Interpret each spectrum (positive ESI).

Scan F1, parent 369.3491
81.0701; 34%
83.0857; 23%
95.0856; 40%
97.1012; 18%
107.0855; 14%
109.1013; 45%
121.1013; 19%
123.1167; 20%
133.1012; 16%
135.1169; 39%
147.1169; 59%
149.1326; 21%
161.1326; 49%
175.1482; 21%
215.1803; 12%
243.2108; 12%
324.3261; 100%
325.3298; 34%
Fragments with one fitting formula: 161.1326 C12H17+, 147.1169 C11H15+, 133.1012 C10H13+, 109.1013 C8H13+, 107.0855 C8H11+, 97.1012 C7H13+, 95.0856 C7H11+, 83.0857 C6H11+, 81.0701 C6H9+. Candidate ion formulas, none certain: C22H45N2O2+ (88% of fragment height). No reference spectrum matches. tR 475 s.

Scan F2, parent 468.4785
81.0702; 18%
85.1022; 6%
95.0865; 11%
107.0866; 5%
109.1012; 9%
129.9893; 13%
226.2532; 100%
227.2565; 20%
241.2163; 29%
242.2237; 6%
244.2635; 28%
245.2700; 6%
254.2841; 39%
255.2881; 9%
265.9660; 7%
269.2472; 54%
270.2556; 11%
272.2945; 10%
Candidate ion formulas, none certain: C30H62NO2+ (64% of fragment height). Top candidate: [M+H]+ of C30H61NO2. Under C30H62NO2+: main product ions: 272.2945 C17H38NO+, 269.2472 C17H33O2+, 254.2841 C17H36N+, 244.2635 C15H34NO+, 241.2163 C15H29O2+, 226.2532 C15H32N+, 109.1012 C8H13+, 107.0866 C8H11+, 95.0865 C7H11+, 85.1022 C6H13+, 81.0702 C6H9+. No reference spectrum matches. tR 470 s.

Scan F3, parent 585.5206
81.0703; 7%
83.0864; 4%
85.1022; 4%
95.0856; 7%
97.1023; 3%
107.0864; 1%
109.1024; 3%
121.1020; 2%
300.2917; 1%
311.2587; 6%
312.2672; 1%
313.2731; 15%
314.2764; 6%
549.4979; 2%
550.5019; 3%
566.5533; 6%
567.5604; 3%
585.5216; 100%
Losses from the precursor: 2 H2O to 549.4979. Fragments with one fitting formula: 95.0856 C7H11+, 81.0703 C6H9+. Candidate ion formulas, none certain: C34H69N2O5+ (41% of fragment height). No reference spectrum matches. tR 465 s.

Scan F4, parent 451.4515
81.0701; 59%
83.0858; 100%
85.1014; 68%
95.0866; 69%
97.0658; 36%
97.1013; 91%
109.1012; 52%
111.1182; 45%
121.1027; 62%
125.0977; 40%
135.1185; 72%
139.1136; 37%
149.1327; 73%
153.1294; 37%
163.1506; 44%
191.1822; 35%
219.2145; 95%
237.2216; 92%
Fragments with one fitting formula: 109.1012 C8H13+, 97.1013 C7H13+, 85.1014 C6H13+, 83.0858 C6H11+, 81.0701 C6H9+. No confident formula. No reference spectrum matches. tR 469 s.

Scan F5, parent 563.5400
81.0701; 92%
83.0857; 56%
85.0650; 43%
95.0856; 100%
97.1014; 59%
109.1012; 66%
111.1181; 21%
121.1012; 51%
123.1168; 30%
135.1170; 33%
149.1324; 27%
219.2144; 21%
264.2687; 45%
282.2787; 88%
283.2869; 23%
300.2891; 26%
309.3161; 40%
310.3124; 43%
Best ion formula, uncertain: C37H71O3+. Estimated probability 0.59. tR 465 s.
Peaks:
m/z 309.3161 C21H41O+
m/z 109.1012 C8H13+
m/z 97.1014 C7H13+
m/z 95.0856 C7H11+
m/z 85.0650 C5H9O+
m/z 83.0857 C6H11+
m/z 81.0701 C6H9+
Structure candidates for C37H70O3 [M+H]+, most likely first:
CCCCCCC=CCCCCCCCC(=O)OCCCCCCCC=CCCCCCCCCCCCCO (in silico) (12%)
19-hydroxynonadecyl (9Z,12Z)-octadeca-9,12-dienoate, CCCCCC=CCC=CCCCCCCCC(=O)OCCCCCCCCCCCCCCCCCCCO (4%)
not listed (84%)

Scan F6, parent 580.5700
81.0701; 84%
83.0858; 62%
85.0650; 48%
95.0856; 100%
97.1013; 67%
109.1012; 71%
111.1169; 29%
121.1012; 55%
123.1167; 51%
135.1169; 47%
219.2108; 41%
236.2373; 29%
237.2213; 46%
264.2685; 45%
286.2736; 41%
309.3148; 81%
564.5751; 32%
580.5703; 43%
Fragments with one fitting formula: 111.1169 C8H15+, 109.1012 C8H13+, 97.1013 C7H13+, 95.0856 C7H11+, 85.0650 C5H9O+, 83.0858 C6H11+, 81.0701 C6H9+. No confident formula. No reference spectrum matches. tR 464 s.

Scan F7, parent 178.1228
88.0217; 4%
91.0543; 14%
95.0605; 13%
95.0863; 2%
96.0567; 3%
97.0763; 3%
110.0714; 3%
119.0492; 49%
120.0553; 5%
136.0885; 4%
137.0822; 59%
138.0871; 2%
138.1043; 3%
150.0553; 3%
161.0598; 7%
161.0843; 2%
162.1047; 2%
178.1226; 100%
Ion formula C11H16NO+; adduct and structure open. This scan alone may not settle the call. tR 469 s.

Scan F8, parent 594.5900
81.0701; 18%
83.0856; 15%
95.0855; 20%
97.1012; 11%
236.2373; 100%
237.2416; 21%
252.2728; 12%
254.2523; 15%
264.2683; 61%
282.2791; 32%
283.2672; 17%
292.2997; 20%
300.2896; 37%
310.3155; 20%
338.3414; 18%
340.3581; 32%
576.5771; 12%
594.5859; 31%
Fragments with one fitting formula: 97.1012 C7H13+, 95.0855 C7H11+, 83.0856 C6H11+, 81.0701 C6H9+. No confident formula. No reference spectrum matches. tR 468 s.

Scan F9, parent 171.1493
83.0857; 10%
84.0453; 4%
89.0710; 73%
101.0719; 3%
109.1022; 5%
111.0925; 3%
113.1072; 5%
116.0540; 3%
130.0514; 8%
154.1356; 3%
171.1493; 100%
Ion C9H19N2O+, likely [M+H]+ of C9H18N2O; structure open. Estimated probability 0.80. tR 471 s.
Peaks:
m/z 171.1493 C9H19N2O+ (precursor)
m/z 113.1072 C6H13N2+ (C3H6O lost)
m/z 109.1022 C8H13+ (CH6N2O lost)
m/z 101.0719 C4H9N2O+ (C5H10 lost)
m/z 89.0710 C3H9N2O+ (C6H10 lost)
m/z 84.0453 C4H6NO+ (C5H13N lost)
m/z 83.0857 C6H11+ (C3H8N2O lost)

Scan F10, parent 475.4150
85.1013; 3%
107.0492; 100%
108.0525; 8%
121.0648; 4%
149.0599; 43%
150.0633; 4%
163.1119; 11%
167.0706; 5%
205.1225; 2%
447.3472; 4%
Likely octadecyl 3-(3-tert-butyl-4-hydroxyphenyl)propanoate, CCCCCCCCCCCCCCCCCCOC(=O)CCc1ccc(O)c(C(C)(C)C)c1 or a close isomer (C31H54O3, [M+H]+). Class: Fatty Acyls. Estimated probability 0.70. tR 476 s.
Peaks:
m/z 167.0706 C9H11O3+
m/z 163.1119 C11H15O+
m/z 149.0599 C9H9O2+
m/z 121.0648 C8H9O+
m/z 107.0492 C7H7O+
Structure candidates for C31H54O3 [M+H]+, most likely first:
octadecyl 3-(3-tert-butyl-4-hydroxyphenyl)propanoate, CCCCCCCCCCCCCCCCCCOC(=O)CCc1ccc(O)c(C(C)(C)C)c1 (70%)
tetradecyl 3-(3,5-ditert-butyl-4-hydroxyphenyl)propanoate, CCCCCCCCCCCCCCOC(=O)CCc1cc(C(C)(C)C)c(O)c(C(C)(C)C)c1 (4%)
not listed (26%)

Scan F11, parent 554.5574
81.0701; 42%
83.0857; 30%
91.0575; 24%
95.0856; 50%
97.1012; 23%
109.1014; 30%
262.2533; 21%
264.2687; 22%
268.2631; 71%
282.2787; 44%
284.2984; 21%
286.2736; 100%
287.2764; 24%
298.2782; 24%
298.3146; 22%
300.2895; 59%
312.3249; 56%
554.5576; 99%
Fragments with one fitting formula: 109.1014 C8H13+, 97.1012 C7H13+, 95.0856 C7H11+, 83.0857 C6H11+, 81.0701 C6H9+. No confident formula. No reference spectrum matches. tR 467 s.

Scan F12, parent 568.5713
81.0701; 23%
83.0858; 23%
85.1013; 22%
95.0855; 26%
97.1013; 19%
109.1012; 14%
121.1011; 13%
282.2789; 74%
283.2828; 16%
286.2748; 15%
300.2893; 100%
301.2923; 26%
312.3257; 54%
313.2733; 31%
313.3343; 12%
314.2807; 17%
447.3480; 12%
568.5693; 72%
Fragments with one fitting formula: 109.1012 C8H13+, 97.1013 C7H13+, 95.0855 C7H11+, 85.1013 C6H13+, 83.0858 C6H11+, 81.0701 C6H9+. No confident formula. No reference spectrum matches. tR 474 s.

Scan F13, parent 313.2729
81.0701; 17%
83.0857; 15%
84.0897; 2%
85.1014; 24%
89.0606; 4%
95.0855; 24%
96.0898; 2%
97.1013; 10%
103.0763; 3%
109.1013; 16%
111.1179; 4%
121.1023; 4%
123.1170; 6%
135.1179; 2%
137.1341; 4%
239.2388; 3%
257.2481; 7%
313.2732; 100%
Likely the lipid MG 16:0 (C19H38O4, [M+H-H2O]+). Estimated probability 0.81. tR 463 s.
Peaks:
m/z 313.2732 C19H37O3+ (precursor)
m/z 257.2481 C16H33O2+ (C3H4O lost)
m/z 111.1179 C8H15+
m/z 109.1013 C8H13+
m/z 103.0763 C5H11O2+
m/z 97.1013 C7H13+
m/z 95.0855 C7H11+
m/z 85.1014 C6H13+
m/z 83.0857 C6H11+
m/z 81.0701 C6H9+

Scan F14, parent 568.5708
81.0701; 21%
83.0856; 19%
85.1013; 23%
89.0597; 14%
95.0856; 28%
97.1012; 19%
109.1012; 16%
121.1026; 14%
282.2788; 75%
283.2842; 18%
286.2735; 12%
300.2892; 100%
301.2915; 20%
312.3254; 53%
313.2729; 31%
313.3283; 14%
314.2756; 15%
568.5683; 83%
Fragments with one fitting formula: 109.1012 C8H13+, 97.1012 C7H13+, 95.0856 C7H11+, 89.0597 C4H9O2+, 85.1013 C6H13+, 83.0856 C6H11+, 81.0701 C6H9+. No confident formula. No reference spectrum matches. tR 467 s.

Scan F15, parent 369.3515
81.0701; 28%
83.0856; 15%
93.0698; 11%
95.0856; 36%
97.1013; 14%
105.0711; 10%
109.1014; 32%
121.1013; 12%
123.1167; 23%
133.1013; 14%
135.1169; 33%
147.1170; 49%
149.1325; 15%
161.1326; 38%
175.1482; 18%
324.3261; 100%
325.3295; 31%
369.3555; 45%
Ion formula C27H45+; adduct and structure open. Class: Steroids and steroid derivatives. Estimated probability 1.00. tR 468 s.
Peaks:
m/z 369.3555 C27H45+ (precursor)
m/z 175.1482 C13H19+ (C14H26 lost)
m/z 161.1326 C12H17+
m/z 147.1170 C11H15+
m/z 133.1013 C10H13+
m/z 109.1014 C8H13+
m/z 97.1013 C7H13+
m/z 95.0856 C7H11+
m/z 93.0698 C7H9+
m/z 83.0856 C6H11+
m/z 81.0701 C6H9+
Structure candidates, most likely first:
Cholesterol, CC(C)CCCC(C)C1CCC2C3CC=C4CC(O)CCC4(C)C3CCC12C as [M+H-H2O]+ (29%)
5-beta-cholestan-3-beta,6-beta-diol, CC(C)CCCC(C)C1CCC2C3CC(O)C4CC(O)CCC4(C)C3CCC12C as [M+H-2H2O]+ (10%)
CC(C)CCCC(C)C1CCC2C3CCC4CC(O)CC(O)C4(C)C3CCC12C as [M+H-2H2O]+ (5%)
5beta-cholestane-3alpha,7alpha-diol, CC(C)CCCC(C)C1CCC2C3C(O)CC4CC(O)CCC4(C)C3CCC12C as [M+H-2H2O]+ (4%)
5alpha-Hydroxycholesterol, CC(C)CCCC(C)C1CCC2C3CCC4(O)CC(O)CCC4(C)C3CCC12C as [M+H-2H2O]+ (3%)
not listed (49%)

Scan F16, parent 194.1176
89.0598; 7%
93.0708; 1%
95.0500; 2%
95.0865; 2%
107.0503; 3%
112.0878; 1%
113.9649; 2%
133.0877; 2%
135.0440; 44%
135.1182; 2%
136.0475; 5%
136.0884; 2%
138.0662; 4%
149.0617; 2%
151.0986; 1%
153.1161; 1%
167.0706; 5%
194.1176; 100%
Ion formula C11H16NO2+; adduct and structure open. This scan alone may not settle the call. Estimated probability 0.97. tR 460 s.
Peaks:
m/z 194.1176 C11H16NO2+ (precursor)
m/z 135.0440 C8H7O2+ (C3H9N lost)
m/z 95.0865 C7H11+ (C4H5NO2 lost)
m/z 95.0500 C6H7O+ (C5H9NO lost)

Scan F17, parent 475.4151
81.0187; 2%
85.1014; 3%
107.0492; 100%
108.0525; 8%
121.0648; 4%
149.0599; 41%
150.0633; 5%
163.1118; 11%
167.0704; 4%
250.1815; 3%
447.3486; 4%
Likely octadecyl 3-(3-tert-butyl-4-hydroxyphenyl)propanoate, CCCCCCCCCCCCCCCCCCOC(=O)CCc1ccc(O)c(C(C)(C)C)c1 or a close isomer (C31H54O3, [M+H]+). Class: Fatty Acyls. Estimated probability 0.70. tR 464 s.
Peaks:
m/z 163.1118 C11H15O+
m/z 149.0599 C9H9O2+
m/z 107.0492 C7H7O+
Structure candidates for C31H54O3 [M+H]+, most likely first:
octadecyl 3-(3-tert-butyl-4-hydroxyphenyl)propanoate, CCCCCCCCCCCCCCCCCCOC(=O)CCc1ccc(O)c(C(C)(C)C)c1 (70%)
tetradecyl 3-(3,5-ditert-butyl-4-hydroxyphenyl)propanoate, CCCCCCCCCCCCCCOC(=O)CCc1cc(C(C)(C)C)c(O)c(C(C)(C)C)c1 (4%)
not listed (26%)

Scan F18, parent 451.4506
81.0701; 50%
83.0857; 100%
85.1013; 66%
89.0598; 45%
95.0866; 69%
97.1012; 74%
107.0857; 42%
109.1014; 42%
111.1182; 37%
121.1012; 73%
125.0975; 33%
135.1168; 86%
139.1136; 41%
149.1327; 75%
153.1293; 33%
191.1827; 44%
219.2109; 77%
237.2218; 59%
Best ion formula, uncertain: C30H59O2+. Estimated probability 0.62. tR 463 s.
Peaks:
m/z 237.2218 C16H29O+
m/z 219.2109 C16H27+
m/z 109.1014 C8H13+
m/z 107.0857 C8H11+
m/z 97.1012 C7H13+
m/z 95.0866 C7H11+
m/z 85.1013 C6H13+
m/z 83.0857 C6H11+
m/z 81.0701 C6H9+

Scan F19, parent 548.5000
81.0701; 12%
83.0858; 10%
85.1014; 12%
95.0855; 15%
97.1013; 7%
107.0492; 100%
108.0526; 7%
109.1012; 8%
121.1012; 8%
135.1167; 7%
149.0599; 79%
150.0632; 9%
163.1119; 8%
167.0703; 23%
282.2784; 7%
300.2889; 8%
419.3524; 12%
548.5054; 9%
Fragments with one fitting formula: 163.1119 C11H15O+, 109.1012 C8H13+, 107.0492 C7H7O+, 97.1013 C7H13+, 95.0855 C7H11+, 85.1014 C6H13+, 83.0858 C6H11+, 81.0701 C6H9+. No confident formula. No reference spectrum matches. tR 468 s.

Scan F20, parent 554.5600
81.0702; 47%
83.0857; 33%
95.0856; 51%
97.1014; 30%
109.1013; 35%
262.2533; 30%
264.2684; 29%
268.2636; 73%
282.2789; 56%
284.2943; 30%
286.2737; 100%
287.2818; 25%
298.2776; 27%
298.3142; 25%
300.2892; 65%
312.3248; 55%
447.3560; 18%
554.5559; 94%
Fragments with one fitting formula: 109.1013 C8H13+, 97.1014 C7H13+, 95.0856 C7H11+, 83.0857 C6H11+, 81.0702 C6H9+. No confident formula. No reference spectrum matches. tR 474 s.

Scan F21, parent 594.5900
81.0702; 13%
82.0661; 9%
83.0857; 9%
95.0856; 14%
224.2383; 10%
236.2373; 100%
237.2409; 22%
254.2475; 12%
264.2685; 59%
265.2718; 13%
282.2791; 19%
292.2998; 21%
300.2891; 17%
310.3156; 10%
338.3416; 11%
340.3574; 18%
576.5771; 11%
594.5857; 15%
Fragments with one fitting formula: 95.0856 C7H11+, 83.0857 C6H11+, 81.0702 C6H9+. No confident formula. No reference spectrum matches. tR 475 s.

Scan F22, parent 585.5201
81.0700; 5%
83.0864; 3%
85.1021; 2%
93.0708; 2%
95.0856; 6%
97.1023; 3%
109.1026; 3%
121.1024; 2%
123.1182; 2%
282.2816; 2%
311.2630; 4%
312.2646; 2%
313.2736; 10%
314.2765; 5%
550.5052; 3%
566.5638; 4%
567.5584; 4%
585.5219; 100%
Best ion formula, uncertain: C34H69N2O5+. Another ion of the same compound would help confirm this. tR 471 s.

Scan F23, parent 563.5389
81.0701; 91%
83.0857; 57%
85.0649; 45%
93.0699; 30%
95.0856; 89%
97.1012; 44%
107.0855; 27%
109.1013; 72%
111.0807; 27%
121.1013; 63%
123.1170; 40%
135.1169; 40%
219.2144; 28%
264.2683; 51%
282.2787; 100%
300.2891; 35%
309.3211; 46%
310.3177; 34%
Best ion formula, uncertain: C37H71O3+. Estimated probability 0.59. tR 471 s.
Peaks:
m/z 111.0807 C7H11O+
m/z 109.1013 C8H13+
m/z 107.0855 C8H11+
m/z 97.1012 C7H13+
m/z 95.0856 C7H11+
m/z 93.0699 C7H9+
m/z 85.0649 C5H9O+
m/z 83.0857 C6H11+
m/z 81.0701 C6H9+
Structure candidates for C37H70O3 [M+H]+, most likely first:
CCCCCCC=CCCCCCCCC(=O)OCCCCCCCC=CCCCCCCCCCCCCO (in silico) (12%)
19-hydroxynonadecyl (9Z,12Z)-octadeca-9,12-dienoate, CCCCCC=CCC=CCCCCCCCC(=O)OCCCCCCCCCCCCCCCCCCCO (4%)
not listed (84%)

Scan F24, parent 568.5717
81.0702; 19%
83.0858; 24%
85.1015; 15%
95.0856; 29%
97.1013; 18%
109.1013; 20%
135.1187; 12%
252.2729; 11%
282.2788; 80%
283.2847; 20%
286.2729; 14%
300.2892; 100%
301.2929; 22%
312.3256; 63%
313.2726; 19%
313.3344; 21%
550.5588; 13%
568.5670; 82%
Fragments with one fitting formula: 109.1013 C8H13+, 97.1013 C7H13+, 95.0856 C7H11+, 85.1015 C6H13+, 83.0858 C6H11+, 81.0702 C6H9+. No confident formula. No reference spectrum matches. tR 461 s.

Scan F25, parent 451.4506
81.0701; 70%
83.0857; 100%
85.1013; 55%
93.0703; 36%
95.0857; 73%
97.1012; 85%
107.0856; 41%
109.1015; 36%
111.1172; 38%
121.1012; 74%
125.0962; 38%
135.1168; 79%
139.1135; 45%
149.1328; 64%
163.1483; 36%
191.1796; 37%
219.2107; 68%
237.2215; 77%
Best ion formula, uncertain: C30H59O2+. Estimated probability 0.62. tR 476 s.
Peaks:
m/z 237.2215 C16H29O+
m/z 219.2107 C16H27+
m/z 191.1796 C14H23+
m/z 163.1483 C12H19+
m/z 125.0962 C8H13O+
m/z 111.1172 C8H15+
m/z 109.1015 C8H13+
m/z 107.0856 C8H11+
m/z 97.1012 C7H13+
m/z 95.0857 C7H11+
m/z 93.0703 C7H9+
m/z 85.1013 C6H13+
m/z 83.0857 C6H11+
m/z 81.0701 C6H9+

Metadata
MS platform: Q Exactive
Study design: Hair follicle extracts were analysed to detect propimycin, a cyclic peptide potentially produced by Propionibacterium acnes in skin pores. Untargeted LC-MS was combined with targeted analysis. Samples include patient follicle extracts, colony samples, blanks and standards.
Preparation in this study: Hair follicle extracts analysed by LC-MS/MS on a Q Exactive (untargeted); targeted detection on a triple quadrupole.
Run type: standard
Data set: hair follicles propimycin detection
